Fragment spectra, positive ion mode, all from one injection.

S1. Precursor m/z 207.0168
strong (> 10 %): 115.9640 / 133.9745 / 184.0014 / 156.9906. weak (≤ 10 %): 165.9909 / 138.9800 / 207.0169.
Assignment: Likely inorganic or metal-containing ion. Elutes at 8.2 min.

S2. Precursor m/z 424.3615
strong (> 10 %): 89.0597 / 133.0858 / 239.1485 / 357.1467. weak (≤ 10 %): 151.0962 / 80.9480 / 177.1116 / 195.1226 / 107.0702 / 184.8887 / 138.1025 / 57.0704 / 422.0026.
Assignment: Likely Laureth-5, CCCCCCCCCCCCOCCOCCOCCOCCOCCO or a close isomer (C22H46O6, [M+NH4]+). Elutes at 8.0 min.
Structure candidates for C22H46O6 [M+NH4]+, most likely first: Laureth-5, CCCCCCCCCCCCOCCOCCOCCOCCOCCO (0.48) | CCCCCCCCCCC(C)OCCOCCOCCOCCOCCO (0.17) | CCCCCCCCCC(CC)OCCOCCOCCOCCOCCO (0.09) | CCCCCCCC(CCCC)OCCOCCOCCOCCOCCO (0.04) | not listed (0.22)
Annotated peaks: 151.0962: C6H15O4+ | 239.1485: C10H23O6+

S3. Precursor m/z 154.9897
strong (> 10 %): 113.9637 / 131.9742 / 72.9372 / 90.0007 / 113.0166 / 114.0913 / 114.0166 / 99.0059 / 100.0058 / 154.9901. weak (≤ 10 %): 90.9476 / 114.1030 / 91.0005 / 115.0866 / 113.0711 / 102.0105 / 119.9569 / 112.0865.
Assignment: Likely iron adduct ion: FeC4H7N2O+. Elutes at 8.1 min.

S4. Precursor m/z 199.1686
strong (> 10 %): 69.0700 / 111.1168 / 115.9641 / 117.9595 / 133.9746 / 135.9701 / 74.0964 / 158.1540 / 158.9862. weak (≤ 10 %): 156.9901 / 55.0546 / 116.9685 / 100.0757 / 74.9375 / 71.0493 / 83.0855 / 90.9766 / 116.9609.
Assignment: The ion is C12H23O2+. Some main peaks are unassigned, so the spectrum may be mixed. Elutes at 8.1 min.

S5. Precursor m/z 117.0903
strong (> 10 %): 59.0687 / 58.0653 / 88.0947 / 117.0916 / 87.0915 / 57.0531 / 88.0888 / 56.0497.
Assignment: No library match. No confident formula. Small ions: 87.0915 C4H11N2+, 58.0653 C3H8N+, 56.0497 C3H6N+. Elutes at 8.2 min.

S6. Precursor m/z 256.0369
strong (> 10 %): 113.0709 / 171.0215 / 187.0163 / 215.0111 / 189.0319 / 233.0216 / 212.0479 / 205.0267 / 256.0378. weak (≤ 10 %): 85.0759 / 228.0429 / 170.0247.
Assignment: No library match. No confident formula. Mass differences fit CO2 to 212.0479. Small ions: 113.0709 C5H9N2O+. Elutes at 8.1 min.

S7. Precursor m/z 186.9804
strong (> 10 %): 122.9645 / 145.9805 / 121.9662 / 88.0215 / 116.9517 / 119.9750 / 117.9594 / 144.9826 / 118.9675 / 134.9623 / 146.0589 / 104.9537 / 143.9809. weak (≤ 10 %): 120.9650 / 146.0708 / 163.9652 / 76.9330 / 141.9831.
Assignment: Likely inorganic or metal-containing ion. Elutes at 8.2 min.

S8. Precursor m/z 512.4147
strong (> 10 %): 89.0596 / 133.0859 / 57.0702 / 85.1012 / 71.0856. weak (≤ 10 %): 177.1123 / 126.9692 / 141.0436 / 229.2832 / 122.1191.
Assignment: [M+NH4]+ of C26H54O8; a weak lead is Dodecylheptaglycol, CCCCCCCCCCCCOCCOCCOCCOCCOCCOCCOCCO or something close to it. Likely class: Organooxygen compounds. Elutes at 8.1 min.
Structure candidates for C26H54O8 [M+NH4]+, most likely first: Dodecylheptaglycol, CCCCCCCCCCCCOCCOCCOCCOCCOCCOCCOCCO (0.52) | not listed (0.48)
Annotated peaks: 57.0702: C4H9+ | 71.0856: C5H11+ | 85.1012: C6H13+ | 89.0596: C4H9O2+ | 133.0859: C6H13O3+ | 177.1123: C8H17O4+

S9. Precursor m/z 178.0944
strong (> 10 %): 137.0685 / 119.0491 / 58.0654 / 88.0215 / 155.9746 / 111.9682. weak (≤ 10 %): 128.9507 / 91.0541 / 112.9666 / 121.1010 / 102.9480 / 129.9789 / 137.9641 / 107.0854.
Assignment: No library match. No confident formula. Small ions: 58.0654 C3H8N+. Elutes at 7.9 min.

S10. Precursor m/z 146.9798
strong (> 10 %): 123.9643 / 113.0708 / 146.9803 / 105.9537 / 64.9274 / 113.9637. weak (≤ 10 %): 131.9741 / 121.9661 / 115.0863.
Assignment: Likely inorganic or metal-containing ion. Elutes at 7.9 min.

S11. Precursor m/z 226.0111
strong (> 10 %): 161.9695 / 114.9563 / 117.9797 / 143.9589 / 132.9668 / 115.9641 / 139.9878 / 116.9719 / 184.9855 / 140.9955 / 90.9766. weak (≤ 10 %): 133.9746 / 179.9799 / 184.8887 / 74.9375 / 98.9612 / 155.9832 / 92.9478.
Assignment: Likely inorganic or metal-containing ion. Elutes at 8.1 min.

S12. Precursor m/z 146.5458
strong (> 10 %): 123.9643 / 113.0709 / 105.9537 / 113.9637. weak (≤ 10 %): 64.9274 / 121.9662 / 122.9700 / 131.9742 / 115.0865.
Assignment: Likely inorganic or metal-containing ion. Elutes at 8.0 min.

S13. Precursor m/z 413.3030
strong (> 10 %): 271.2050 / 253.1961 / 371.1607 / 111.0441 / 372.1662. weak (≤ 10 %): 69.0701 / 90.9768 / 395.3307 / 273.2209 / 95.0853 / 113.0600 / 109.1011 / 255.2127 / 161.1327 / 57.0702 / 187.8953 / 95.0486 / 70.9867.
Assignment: Likely formula C27H40O3 ([M+H]+, ion C27H41O3+). Elutes at 7.9 min.
Annotated peaks: 57.0702: C4H9+ | 69.0701: C5H9+ | 95.0486: C6H7O+ | 95.0853: C7H11+ | 109.1011: C8H13+ | 111.0441: C6H7O2+ | 113.0600: C6H9O2+ | 161.1327: C12H17+ | 271.2050: C19H27O+ | 273.2209: C19H29O+

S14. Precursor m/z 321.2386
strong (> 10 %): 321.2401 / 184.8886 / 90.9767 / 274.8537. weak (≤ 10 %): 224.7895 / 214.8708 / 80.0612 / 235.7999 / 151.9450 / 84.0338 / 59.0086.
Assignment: Ion formula probably C18H34NaO3+. This ion alone may not settle the call. Elutes at 7.9 min.

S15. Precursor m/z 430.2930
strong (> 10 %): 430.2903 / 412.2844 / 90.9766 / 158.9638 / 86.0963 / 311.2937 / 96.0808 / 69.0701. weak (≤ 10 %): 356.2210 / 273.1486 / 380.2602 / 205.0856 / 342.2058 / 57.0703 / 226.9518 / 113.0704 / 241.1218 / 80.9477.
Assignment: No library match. No confident formula. Mass differences fit H2O to 412.2844. Small ions: 113.0704 C5H9N2O+, 96.0808 C6H10N+, 86.0963 C5H12N+, 69.0701 C5H9+, 57.0703 C4H9+. Elutes at 7.9 min.

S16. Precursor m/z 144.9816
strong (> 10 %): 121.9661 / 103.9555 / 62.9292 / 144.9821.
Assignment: Likely inorganic or metal-containing ion. Elutes at 8.0 min.

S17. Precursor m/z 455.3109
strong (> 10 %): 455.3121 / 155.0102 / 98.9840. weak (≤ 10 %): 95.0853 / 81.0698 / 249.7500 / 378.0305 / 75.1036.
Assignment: [M+Na]+ of C27H44O4; a weak lead is Barbourgenin, CC1C2C(CC3C4CCC5CC(O)CCC5(C)C4CCC32C)OC12CCC(CO)CO2 or something close to it. This ion alone may not settle the call. Elutes at 8.2 min.
Annotated peaks: 81.0698: C6H9+ | 95.0853: C7H11+ | 455.3121: C27H44NaO4+ (precursor)

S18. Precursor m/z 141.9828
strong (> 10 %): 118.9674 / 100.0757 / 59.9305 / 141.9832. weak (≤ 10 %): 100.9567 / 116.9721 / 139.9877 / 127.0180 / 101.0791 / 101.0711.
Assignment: Likely inorganic or metal-containing ion. Elutes at 7.9 min.

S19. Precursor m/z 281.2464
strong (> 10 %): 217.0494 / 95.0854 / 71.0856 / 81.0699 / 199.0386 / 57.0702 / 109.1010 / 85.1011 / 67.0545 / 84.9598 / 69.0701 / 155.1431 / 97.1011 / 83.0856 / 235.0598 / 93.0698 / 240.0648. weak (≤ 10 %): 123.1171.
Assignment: The ion is C18H33O2+. Elutes at 8.0 min.
Annotated peaks: 57.0702: C4H9+ | 67.0545: C5H7+ | 69.0701: C5H9+ | 71.0856: C5H11+ | 81.0699: C6H9+ | 83.0856: C6H11+ | 85.1011: C6H13+ | 93.0698: C7H9+ | 95.0854: C7H11+ | 97.1011: C7H13+ | 109.1010: C8H13+ | 123.1171: C9H15+ | 155.1431: C10H19O+

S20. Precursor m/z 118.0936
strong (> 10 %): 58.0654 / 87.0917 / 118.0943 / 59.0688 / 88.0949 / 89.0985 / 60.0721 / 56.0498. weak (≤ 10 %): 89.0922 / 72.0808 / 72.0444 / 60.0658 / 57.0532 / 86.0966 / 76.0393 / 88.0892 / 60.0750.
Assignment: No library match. No confident formula. Elutes at 8.1 min.

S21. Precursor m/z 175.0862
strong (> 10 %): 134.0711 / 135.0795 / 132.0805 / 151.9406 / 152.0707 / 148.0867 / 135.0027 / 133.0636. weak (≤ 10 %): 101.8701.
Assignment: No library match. No confident formula. Mass differences fit HNCO to 132.0805. Small ions: 134.0711 C7H8N3+, 132.0805 C9H10N+. Elutes at 8.2 min.

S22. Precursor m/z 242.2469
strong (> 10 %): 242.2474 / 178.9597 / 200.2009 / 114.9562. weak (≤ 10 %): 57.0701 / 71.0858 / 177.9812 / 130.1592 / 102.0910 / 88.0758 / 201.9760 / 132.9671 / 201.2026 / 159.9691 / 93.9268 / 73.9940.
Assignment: Likely formula C15H31NO ([M+H]+, ion C15H32NO+). Elutes at 7.9 min.

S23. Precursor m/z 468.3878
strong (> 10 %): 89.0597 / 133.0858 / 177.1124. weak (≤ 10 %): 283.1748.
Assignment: Likely formula C24H50O7 ([M+NH4]+, ion C24H54NO7+). Likely class: Organooxygen compounds. Elutes at 8.0 min.
Structure candidates for C24H50O7 [M+NH4]+, most likely first: Hexaethylene glycol monododecyl ether, CCCCCCCCCCCCOCCOCCOCCOCCOCCOCCO (0.15) | CCCCCCCCCCC(C)OCCOCCOCCOCCOCCOCCO (in silico) (0.05) | CCCCCCCC(CCCC)OCCOCCOCCOCCOCCOCCO (0.04) | not listed (0.76)
Annotated peaks: 283.1748: C12H27O7+

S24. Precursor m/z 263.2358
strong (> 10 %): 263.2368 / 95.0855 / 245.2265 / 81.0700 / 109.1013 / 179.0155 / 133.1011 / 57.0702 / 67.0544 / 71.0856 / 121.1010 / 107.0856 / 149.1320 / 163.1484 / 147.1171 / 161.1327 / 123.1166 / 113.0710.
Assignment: The ion is C18H31O+. Likely class: Fatty Acyls. Elutes at 7.9 min.
Annotated peaks: 57.0702: C4H9+ | 67.0544: C5H7+ | 71.0856: C5H11+ | 81.0700: C6H9+ | 95.0855: C7H11+ | 107.0856: C8H11+ | 109.1013: C8H13+ | 121.1010: C9H13+ | 123.1166: C9H15+ | 133.1011: C10H13+ | 147.1171: C11H15+ | 149.1320: C11H17+ | 161.1327: C12H17+ | 163.1484: C12H19+ | 245.2265: C18H29+ | 263.2368: C18H31O+ (precursor)

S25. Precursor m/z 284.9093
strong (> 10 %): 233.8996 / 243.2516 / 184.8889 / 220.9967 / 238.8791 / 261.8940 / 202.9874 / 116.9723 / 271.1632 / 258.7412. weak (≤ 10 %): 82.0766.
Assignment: Likely inorganic or metal-containing ion. Elutes at 7.9 min.

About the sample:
Organism or sample type: Ceratotherium simum
Mass spectrometer: Q Exactive
Extract: 50% methanol
Material: feces
Method: LC-MS/MS, Q Exactive, DDA
Study: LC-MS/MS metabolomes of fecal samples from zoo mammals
